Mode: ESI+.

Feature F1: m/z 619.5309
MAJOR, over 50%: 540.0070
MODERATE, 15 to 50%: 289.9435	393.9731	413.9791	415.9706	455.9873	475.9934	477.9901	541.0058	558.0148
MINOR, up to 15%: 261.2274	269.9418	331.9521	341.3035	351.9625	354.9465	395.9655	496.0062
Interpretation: Best ion formula, uncertain: C39H71O5+. Much of the strong signal is not assigned to this ion. Elutes at 13.5 min.

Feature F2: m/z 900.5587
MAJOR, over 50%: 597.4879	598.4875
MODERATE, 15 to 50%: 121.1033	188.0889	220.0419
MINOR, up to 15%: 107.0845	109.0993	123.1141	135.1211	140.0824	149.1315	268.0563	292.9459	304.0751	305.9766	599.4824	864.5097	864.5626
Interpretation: Probably PI 38:6, C47H79O13P, as [M+NH4]+. Confidence 0.75. Elutes at 12.3 min.
Annotated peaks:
  268.0563 C8H15NO7P+
  149.1315 C11H17+
  107.0845 C8H11+

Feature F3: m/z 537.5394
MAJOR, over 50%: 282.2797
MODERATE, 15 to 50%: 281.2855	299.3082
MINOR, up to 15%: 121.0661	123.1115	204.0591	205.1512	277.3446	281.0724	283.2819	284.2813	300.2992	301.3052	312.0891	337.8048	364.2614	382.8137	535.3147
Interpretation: Likely formula C34H68N2O2 ([M+H]+, ion C34H69N2O2+). A better scan would help confirm this. Confidence 0.77. Elutes at 12.9 min.
Candidates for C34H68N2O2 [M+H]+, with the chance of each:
  N-[2-(hexadecanoylamino)ethyl]hexadecanamide, CCCCCCCCCCCCCCCC(=O)NCCNC(=O)CCCCCCCCCCCCCCC: 0.28
  2-hexyl-N-[2-(2-hexyldecanoylamino)ethyl]decanamide, CCCCCCCCC(CCCCCC)C(=O)NCCNC(=O)C(CCCCCC)CCCCCCCC: 0.03
  not listed: 0.69
Annotated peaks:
  282.2797 C18H36NO+
  281.2855 C19H37O+

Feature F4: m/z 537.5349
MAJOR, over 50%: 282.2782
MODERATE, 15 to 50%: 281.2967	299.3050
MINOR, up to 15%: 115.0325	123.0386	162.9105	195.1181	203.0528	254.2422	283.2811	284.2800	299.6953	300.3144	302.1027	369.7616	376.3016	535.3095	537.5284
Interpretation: Tentatively N-[2-(hexadecanoylamino)ethyl]hexadecanamide, CCCCCCCCCCCCCCCC(=O)NCCNC(=O)CCCCCCCCCCCCCCC or a related isomer (C34H68N2O2, [M+H]+). Class: Fatty Acyls. Confidence 0.65. Elutes at 12.8 min.
Candidates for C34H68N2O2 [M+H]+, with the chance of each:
  N-[2-(hexadecanoylamino)ethyl]hexadecanamide, CCCCCCCCCCCCCCCC(=O)NCCNC(=O)CCCCCCCCCCCCCCC: 0.65
  not listed: 0.35
Annotated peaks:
  537.5284 precursor
  299.3050 C18H39N2O+
  282.2782 C18H36NO+
  281.2967 C18H37N2+

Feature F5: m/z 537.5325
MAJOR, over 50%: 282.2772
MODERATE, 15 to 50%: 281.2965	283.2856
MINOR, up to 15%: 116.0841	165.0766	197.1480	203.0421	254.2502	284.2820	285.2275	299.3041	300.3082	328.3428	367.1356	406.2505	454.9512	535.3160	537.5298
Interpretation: Tentatively N-[2-(hexadecanoylamino)ethyl]hexadecanamide, CCCCCCCCCCCCCCCC(=O)NCCNC(=O)CCCCCCCCCCCCCCC or a related isomer (C34H68N2O2, [M+H]+). Class: Fatty Acyls. Confidence 0.63. Elutes at 12.7 min.
Candidates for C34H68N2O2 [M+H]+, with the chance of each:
  N-[2-(hexadecanoylamino)ethyl]hexadecanamide, CCCCCCCCCCCCCCCC(=O)NCCNC(=O)CCCCCCCCCCCCCCC: 0.63
  not listed: 0.37
Annotated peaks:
  537.5298 precursor
  299.3041 C18H39N2O+
  282.2772 C18H36NO+
  281.2965 C18H37N2+

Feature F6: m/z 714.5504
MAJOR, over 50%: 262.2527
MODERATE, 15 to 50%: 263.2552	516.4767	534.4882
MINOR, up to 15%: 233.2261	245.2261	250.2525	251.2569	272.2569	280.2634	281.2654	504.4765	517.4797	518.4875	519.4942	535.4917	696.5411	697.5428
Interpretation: Tentatively the lipid HexCer 34:2;O3 (C40H75NO9, [M+H]+). Confidence 0.53. Elutes at 12.5 min.
Annotated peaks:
  696.5411 C40H74NO8+ (loss of H2O)
  534.4882 C34H64NO3+
  516.4767 C34H62NO2+
  504.4765 C33H62NO2+
  280.2634 C18H34NO+
  272.2569 C16H34NO2+
  262.2527 C18H32N+
  250.2525 C17H32N+
  245.2261 C18H29+
  233.2261 C17H29+

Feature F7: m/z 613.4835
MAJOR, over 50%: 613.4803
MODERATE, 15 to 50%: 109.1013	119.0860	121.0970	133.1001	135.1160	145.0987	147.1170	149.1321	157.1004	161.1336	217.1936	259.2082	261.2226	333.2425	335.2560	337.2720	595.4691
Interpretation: Likely formula C39H64O5 ([M+H]+, ion C39H65O5+). Confidence 0.90. Elutes at 12.0 min.
Annotated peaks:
  613.4803 precursor
  595.4691 C39H63O4+ (loss of H2O)
  337.2720 C21H37O3+
  335.2560 C21H35O3+
  333.2425 C21H33O3+
  261.2226 C18H29O+
  217.1936 C16H25+
  161.1336 C12H17+
  157.1004 C12H13+
  149.1321 C11H17+
  147.1170 C11H15+
  135.1160 C10H15+
  133.1001 C10H13+
  119.0860 C9H11+
  109.1013 C8H13+

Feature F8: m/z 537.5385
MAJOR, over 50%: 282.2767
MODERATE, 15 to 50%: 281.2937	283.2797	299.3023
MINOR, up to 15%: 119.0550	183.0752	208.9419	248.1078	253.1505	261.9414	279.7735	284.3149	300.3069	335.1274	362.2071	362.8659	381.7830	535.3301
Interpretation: Tentatively N-[2-(hexadecanoylamino)ethyl]hexadecanamide, CCCCCCCCCCCCCCCC(=O)NCCNC(=O)CCCCCCCCCCCCCCC or a related isomer (C34H68N2O2, [M+H]+). A better scan would help confirm this. Confidence 0.70. Elutes at 12.7 min.
Candidates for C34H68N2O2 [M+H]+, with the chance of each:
  N-[2-(hexadecanoylamino)ethyl]hexadecanamide, CCCCCCCCCCCCCCCC(=O)NCCNC(=O)CCCCCCCCCCCCCCC: 0.70
  not listed: 0.30
Annotated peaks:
  282.2767 C18H36NO+
  281.2937 C18H37N2+

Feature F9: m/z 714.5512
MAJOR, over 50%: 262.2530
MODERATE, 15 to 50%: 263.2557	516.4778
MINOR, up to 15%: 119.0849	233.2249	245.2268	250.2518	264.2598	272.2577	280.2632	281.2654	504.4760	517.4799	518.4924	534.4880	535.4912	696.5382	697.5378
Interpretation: Tentatively the lipid HexCer 34:2;O3 (C40H75NO9, [M+H]+). Confidence 0.53. Elutes at 12.6 min.
Annotated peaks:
  696.5382 C40H74NO8+ (loss of H2O)
  534.4880 C34H64NO3+
  518.4924 C34H64NO2+
  516.4778 C34H62NO2+
  504.4760 C33H62NO2+
  280.2632 C18H34NO+
  272.2577 C16H34NO2+
  262.2530 C18H32N+
  250.2518 C17H32N+
  245.2268 C18H29+
  233.2249 C17H29+

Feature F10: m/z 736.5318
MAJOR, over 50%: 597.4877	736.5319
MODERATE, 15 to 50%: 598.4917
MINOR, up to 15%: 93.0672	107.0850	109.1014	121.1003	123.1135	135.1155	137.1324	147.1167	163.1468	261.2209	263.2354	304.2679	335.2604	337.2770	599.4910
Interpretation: Tentatively the lipid HexCer 34:2;O3 (C40H75NO9, [M+Na]+). Another ion of the same compound would help confirm this. Confidence 0.60. Elutes at 12.6 min.
Annotated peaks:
  736.5319 precursor
  261.2209 C18H29O+
  147.1167 C11H15+
  121.1003 C9H13+
  109.1014 C8H13+

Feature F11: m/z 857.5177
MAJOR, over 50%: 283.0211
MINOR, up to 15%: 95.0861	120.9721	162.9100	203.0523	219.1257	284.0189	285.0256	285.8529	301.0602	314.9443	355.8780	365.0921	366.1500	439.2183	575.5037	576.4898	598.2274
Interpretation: Likely formula C43H79O13P ([M+Na]+, ion C43H79NaO13P+). Class: Glycerophospholipids. Confidence 0.75. Elutes at 12.3 min.
Annotated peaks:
  203.0523 C6H12NaO6+
  95.0861 C7H11+

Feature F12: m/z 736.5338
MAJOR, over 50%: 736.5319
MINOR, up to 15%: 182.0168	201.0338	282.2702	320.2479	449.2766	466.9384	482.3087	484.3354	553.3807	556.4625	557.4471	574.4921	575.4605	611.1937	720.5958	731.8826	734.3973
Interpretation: Best ion formula, uncertain: C40H75NNaO9+. Another ion of the same compound would help confirm this. Elutes at 12.5 min.

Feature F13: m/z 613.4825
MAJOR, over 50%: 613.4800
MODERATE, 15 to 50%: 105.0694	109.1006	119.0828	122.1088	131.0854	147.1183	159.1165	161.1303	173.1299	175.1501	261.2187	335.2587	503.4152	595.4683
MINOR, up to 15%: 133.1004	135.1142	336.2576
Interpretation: Best ion formula, uncertain: C39H65O5+. Elutes at 12.8 min.

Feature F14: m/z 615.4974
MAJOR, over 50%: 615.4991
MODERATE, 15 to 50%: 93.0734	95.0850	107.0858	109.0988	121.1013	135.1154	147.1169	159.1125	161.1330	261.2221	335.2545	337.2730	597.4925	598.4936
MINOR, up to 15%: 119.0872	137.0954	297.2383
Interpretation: The ion is C39H67O5+. Elutes at 13.2 min.

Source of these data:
Organism or sample type: Solanum tuberosum
Instrument: maXis Impact
Material: potato tuber
Strain: All Blue
Flesh color: Purple
Treatment: Fries
Method: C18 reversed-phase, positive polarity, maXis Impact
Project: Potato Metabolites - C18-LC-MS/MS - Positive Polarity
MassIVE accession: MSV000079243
